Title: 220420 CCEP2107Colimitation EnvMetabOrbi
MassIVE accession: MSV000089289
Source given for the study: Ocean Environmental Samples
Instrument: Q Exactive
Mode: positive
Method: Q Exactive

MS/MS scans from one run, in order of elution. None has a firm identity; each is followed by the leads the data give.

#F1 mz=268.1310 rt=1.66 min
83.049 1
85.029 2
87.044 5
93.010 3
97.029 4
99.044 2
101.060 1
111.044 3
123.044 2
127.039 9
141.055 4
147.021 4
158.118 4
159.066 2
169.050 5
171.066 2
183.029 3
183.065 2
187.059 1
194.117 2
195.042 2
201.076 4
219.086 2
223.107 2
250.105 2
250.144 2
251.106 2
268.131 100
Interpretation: Tentative formulas, best first: C10H23NO5P+ (80% of fragment height). If C10H23NO5P+: main product ions: 195.042 C6H12O5P+, 158.118 C8H16NO2+, 147.021 C5H8O3P+, 123.044 C7H7O2+, 111.044 C6H7O2+, 101.060 C5H9O2+, 99.044 C5H7O2+, 97.029 C5H5O2+, 87.044 C4H7O2+, 85.029 C4H5O2+, 83.049 C5H7O+.

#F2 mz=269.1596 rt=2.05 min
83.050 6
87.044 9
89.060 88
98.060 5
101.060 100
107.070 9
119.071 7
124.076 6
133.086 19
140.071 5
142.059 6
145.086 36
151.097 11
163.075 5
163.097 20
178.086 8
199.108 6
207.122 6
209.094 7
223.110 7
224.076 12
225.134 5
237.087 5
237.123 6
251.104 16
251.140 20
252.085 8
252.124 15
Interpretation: Tentative formulas, best first: C11H25O7+ (57% of fragment height). The first would be C11H24O7 as [M+H]+. If C11H25O7+: assigned ions: 225.134 C9H21O6+, 207.122 C9H19O5+, 163.097 C7H15O4+, 151.097 C6H15O4+, 145.086 C7H13O3+, 133.086 C6H13O3+, 119.071 C5H11O3+, 107.070 C4H11O3+, 101.060 C5H9O2+, 89.060 C4H9O2+, 87.044 C4H7O2+, 83.050 C5H7O+.

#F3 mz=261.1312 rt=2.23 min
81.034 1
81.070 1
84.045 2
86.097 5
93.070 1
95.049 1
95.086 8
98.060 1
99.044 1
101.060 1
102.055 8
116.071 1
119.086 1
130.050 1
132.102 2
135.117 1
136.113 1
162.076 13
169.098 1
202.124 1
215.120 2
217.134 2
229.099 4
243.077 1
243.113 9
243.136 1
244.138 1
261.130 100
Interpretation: Small ions: 136.113 C9H14N+, 135.117 C10H15+, 132.102 C6H14NO2+, 119.086 C9H11+, 116.071 C5H10NO2+, 102.055 C4H8NO2+, 98.060 C5H8NO+, 95.086 C7H11+, 95.049 C6H7O+, 93.070 C7H9+, 86.097 C5H12N+, 84.045 C4H6NO+, 81.070 C6H9+, 81.034 C5H5O+.

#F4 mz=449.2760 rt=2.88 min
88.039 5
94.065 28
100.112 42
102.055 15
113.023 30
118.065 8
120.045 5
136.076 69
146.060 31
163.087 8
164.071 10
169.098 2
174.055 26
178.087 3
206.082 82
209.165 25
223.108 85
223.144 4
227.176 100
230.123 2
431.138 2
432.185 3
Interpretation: Best ion formula, uncertain: C23H37N4O5+.
Peak formulas, by exact mass: 88.039 = C3H6NO2+ | 94.065 = C6H8N+ | 100.112 = C6H14N+ | 102.055 = C4H8NO2+ | 113.023 = C5H5O3+ | 118.065 = C8H8N+ | 120.045 = C7H6NO+ | 136.076 = C8H10NO+ | 146.060 = C9H8NO+ | 163.087 = C9H11N2O+ | 164.071 = C9H10NO2+ | 174.055 = C10H8NO2+ | 206.082 = C11H12NO3+ | 209.165 = C12H21N2O+ | 223.108 = C11H15N2O3+ | 223.144 = C12H19N2O2+ | 227.176 = C12H23N2O2+
Ranked candidates for C23H36N4O5 [M+H]+: 0.10 N-Acetyl-leu-leu-tyr-amide, CC(=O)NC(CC(C)C)C(=O)NC(CC(C)C)C(=O)NC(Cc1ccc(O)cc1)C(N)=O | 0.90 not listed

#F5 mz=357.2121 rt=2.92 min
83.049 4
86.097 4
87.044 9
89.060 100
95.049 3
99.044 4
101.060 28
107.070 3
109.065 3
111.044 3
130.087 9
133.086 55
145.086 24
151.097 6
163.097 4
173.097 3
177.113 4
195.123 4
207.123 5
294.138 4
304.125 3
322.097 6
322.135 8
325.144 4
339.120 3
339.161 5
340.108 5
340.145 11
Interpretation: Small ions: 151.097 C6H15O4+, 145.086 C7H13O3+, 133.086 C6H13O3+, 130.087 C6H12NO2+, 101.060 C5H9O2+, 89.060 C4H9O2+, 87.044 C4H7O2+. Tentative formulas, best first: C15H33O9+ (63% of fragment height).

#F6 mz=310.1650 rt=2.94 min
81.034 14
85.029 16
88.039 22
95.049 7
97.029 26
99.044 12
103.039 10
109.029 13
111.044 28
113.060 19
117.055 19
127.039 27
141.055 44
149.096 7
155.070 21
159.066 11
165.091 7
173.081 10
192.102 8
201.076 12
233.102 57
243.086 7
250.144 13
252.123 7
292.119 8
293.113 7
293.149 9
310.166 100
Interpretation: Composition C16H24NO5+; not identified further.
Peak formulas, by exact mass: 81.034 = C5H5O+ | 85.029 = C4H5O2+ | 88.039 = C3H6NO2+ | 95.049 = C6H7O+ | 97.029 = C5H5O2+ | 99.044 = C5H7O2+ | 103.039 = C4H7O3+ | 109.029 = C6H5O2+ | 111.044 = C6H7O2+ (C10H17NO3 lost) | 113.060 = C6H9O2+ (C10H15NO3 lost) | 117.055 = C5H9O3+ (C11H15NO2 lost) | 127.039 = C6H7O3+ (C10H17NO2 lost) | 141.055 = C7H9O3+ (C9H15NO2 lost) | 149.096 = C10H13O+ (C6H11NO4 lost) | 155.070 = C8H11O3+ (C8H13NO2 lost) | 159.066 = C7H11O4+ (C9H13NO lost) | 165.091 = C10H13O2+ (C6H11NO3 lost) | 173.081 = C8H13O4+ (C8H11NO lost) | 192.102 = C11H14NO2+ (C5H10O3 lost) | 201.076 = C9H13O5+ (C7H11N lost) | 250.144 = C14H20NO3+ (C2H4O2 lost) | 252.123 = C13H18NO4+ (C3H6O lost) | 310.166 = C16H24NO5+ precursor

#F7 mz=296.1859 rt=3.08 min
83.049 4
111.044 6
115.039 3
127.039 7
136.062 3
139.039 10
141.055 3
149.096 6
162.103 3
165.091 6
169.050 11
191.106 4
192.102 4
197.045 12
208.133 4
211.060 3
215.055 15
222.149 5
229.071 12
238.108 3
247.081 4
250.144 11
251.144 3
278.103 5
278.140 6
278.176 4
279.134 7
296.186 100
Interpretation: Best ion formula, uncertain: C16H26NO4+. The call may need more than this one scan.
Peak formulas, by exact mass: 83.049 = C5H7O+ | 111.044 = C6H7O2+ (C10H19NO2 lost) | 115.039 = C5H7O3+ (C11H19NO lost) | 127.039 = C6H7O3+ (C10H19NO lost) | 139.039 = C7H7O3+ (C9H19NO lost) | 141.055 = C7H9O3+ (C9H17NO lost) | 149.096 = C10H13O+ (C6H13NO3 lost) | 165.091 = C10H13O2+ (C6H13NO2 lost) | 169.050 = C8H9O4+ (C8H17N lost) | 191.106 = C12H15O2+ (C4H11NO2 lost) | 192.102 = C11H14NO2+ (C5H12O2 lost) | 208.133 = C12H18NO2+ (C4H8O2 lost) | 222.149 = C13H20NO2+ (C3H6O2 lost) | 238.108 = C12H16NO4+ (C4H10 lost) | 250.144 = C14H20NO3+ (C2H6O lost) | 278.176 = C16H24NO3+ (H2O lost) | 296.186 = C16H26NO4+ precursor

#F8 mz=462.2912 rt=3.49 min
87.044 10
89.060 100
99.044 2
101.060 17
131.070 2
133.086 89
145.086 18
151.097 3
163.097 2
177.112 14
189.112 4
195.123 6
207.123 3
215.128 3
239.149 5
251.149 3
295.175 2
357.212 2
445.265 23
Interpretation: Tentatively OCCOCCOCCOCCOCCOCCOCCOCCOCCOCO or a related isomer (C19H40O11, [M+NH4]+).
Peak formulas, by exact mass: 87.044 = C4H7O2+ | 89.060 = C4H9O2+ | 101.060 = C5H9O2+ | 133.086 = C6H13O3+ | 145.086 = C7H13O3+ | 177.112 = C8H17O4+ | 189.112 = C9H17O4+ | 195.123 = C8H19O5+ | 239.149 = C10H23O6+ | 445.265 = C19H41O11+ (NH3 lost)
Ranked candidates for C19H40O11 [M+NH4]+: 0.08 OCCOCCOCCOCCOCCOCCOCCOCCOCC(O)CO (in silico) | 0.03 OCCOCCOCCOCCOCCOCCOCCOCCOCCOCO | 0.89 not listed

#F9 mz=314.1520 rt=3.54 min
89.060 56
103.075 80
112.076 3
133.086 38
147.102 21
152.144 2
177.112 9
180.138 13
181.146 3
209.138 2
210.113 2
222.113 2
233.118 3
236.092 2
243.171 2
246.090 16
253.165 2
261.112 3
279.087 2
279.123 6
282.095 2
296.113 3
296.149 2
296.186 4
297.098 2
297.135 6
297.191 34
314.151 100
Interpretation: Neutral losses: C5H8 to 246.090. Tentative formulas, best first: C15H25NO4P+ (71% of fragment height). If C15H25NO4P+: assigned ions: 246.090 C10H17NO4P+, 180.138 C11H18NO+, 112.076 C6H10NO+.

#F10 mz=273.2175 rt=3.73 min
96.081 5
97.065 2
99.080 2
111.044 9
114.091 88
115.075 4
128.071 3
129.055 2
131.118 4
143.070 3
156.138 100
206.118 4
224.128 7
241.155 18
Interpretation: Likely formula C14H28N2O3 ([M+H]+, ion C14H29N2O3+).
Peak formulas, by exact mass: 96.081 = C6H10N+ (C8H19NO3 lost) | 111.044 = C6H7O2+ (C8H22N2O lost) | 114.091 = C6H12NO+ (C8H17NO2 lost) | 131.118 = C6H15N2O+ (C8H14O2 lost) | 156.138 = C9H18NO+ (C5H11NO2 lost)

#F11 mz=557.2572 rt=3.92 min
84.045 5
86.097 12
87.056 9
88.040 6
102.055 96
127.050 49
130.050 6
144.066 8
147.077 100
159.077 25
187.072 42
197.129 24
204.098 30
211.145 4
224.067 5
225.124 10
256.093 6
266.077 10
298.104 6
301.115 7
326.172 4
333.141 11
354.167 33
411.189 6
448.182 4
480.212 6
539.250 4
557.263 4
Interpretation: Best ion formula, uncertain: C23H37N6O10+.
Peak formulas, by exact mass: 84.045 = C4H6NO+ | 86.097 = C5H12N+ | 87.056 = C3H7N2O+ | 88.040 = C3H6NO2+ | 102.055 = C4H8NO2+ | 127.050 = C5H7N2O2+ | 130.050 = C5H8NO3+ | 144.066 = C6H10NO3+ | 147.077 = C5H11N2O3+ | 159.077 = C6H11N2O3+ | 187.072 = C7H11N2O4+ | 197.129 = C10H17N2O2+ | 204.098 = C7H14N3O4+ | 211.145 = C11H19N2O2+ | 224.067 = C9H10N3O4+ | 225.124 = C11H17N2O3+ | 256.093 = C10H14N3O5+ | 266.077 = C11H12N3O5+ | 298.104 = C12H16N3O6+ | 301.115 = C11H17N4O6+ | 333.141 = C12H21N4O7+ | 354.167 = C16H24N3O6+ | 411.189 = C18H27N4O7+ (C5H10N2O3 lost) | 448.182 = C20H26N5O7+ (C3H11NO3 lost) | 557.263 = C23H37N6O10+ precursor

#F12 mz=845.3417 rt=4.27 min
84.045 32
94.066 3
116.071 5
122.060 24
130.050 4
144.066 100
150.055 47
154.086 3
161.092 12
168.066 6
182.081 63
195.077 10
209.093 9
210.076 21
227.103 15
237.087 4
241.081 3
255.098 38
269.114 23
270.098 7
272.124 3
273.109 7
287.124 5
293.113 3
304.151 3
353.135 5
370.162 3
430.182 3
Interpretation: Small ions: 168.066 C8H10NO3+, 161.092 C6H13N2O3+, 144.066 C6H10NO3+, 122.060 C7H8NO+, 116.071 C5H10NO2+, 84.045 C4H6NO+.

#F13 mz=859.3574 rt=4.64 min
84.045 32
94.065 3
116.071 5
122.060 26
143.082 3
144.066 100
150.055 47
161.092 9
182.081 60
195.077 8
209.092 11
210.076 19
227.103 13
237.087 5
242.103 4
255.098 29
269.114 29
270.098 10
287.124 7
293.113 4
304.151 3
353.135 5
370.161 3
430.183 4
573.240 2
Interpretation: Best ion formula, uncertain: C36H55N6O18+.
Peak formulas, by exact mass: 84.045 = C4H6NO+ | 116.071 = C5H10NO2+ | 122.060 = C7H8NO+ | 144.066 = C6H10NO3+ | 150.055 = C8H8NO2+ | 161.092 = C6H13N2O3+ | 182.081 = C9H12NO3+ | 195.077 = C9H11N2O3+ | 209.092 = C10H13N2O3+ | 210.076 = C10H12NO4+ | 227.103 = C10H15N2O4+ | 237.087 = C11H13N2O4+ | 242.103 = C11H16NO5+ | 255.098 = C11H15N2O5+ | 269.114 = C12H17N2O5+ | 270.098 = C12H16NO6+ | 287.124 = C12H19N2O6+ | 353.135 = C16H21N2O7+ | 430.183 = C18H28N3O9+

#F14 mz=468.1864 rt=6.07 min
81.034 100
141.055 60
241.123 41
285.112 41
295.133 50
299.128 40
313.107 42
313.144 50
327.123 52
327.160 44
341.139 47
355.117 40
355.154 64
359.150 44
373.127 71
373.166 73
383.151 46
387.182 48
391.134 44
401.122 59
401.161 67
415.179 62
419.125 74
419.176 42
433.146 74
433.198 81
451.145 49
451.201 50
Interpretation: Best ion formula, uncertain: C22H30NO10+.
Peak formulas, by exact mass: 81.034 = C5H5O+ | 141.055 = C7H9O3+ | 241.123 = C16H17O2+ | 285.112 = C17H17O4+ (C5H13NO6 lost) | 295.133 = C19H19O3+ (C3H11NO7 lost) | 299.128 = C18H19O4+ (C4H11NO6 lost) | 313.144 = C19H21O4+ (C3H9NO6 lost) | 327.123 = C19H19O5+ (C3H11NO5 lost) | 327.160 = C20H23O4+ (C2H7NO6 lost) | 341.139 = C20H21O5+ (C2H9NO5 lost) | 355.154 = C21H23O5+ (CH7NO5 lost) | 359.150 = C20H23O6+ (C2H7NO4 lost) | 373.127 = C20H21O7+ (C2H9NO3 lost) | 373.166 = C21H25O6+ (CH5NO4 lost)

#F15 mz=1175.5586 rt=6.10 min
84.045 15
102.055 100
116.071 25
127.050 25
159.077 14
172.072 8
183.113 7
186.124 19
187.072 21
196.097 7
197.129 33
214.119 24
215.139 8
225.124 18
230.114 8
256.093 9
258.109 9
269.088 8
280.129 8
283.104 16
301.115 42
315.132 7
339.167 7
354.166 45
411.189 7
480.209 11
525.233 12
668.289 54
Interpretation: Small ions: 172.072 C6H10N3O3+, 159.077 C6H11N2O3+, 127.050 C5H7N2O2+, 116.071 C5H10NO2+, 102.055 C4H8NO2+, 84.045 C4H6NO+.
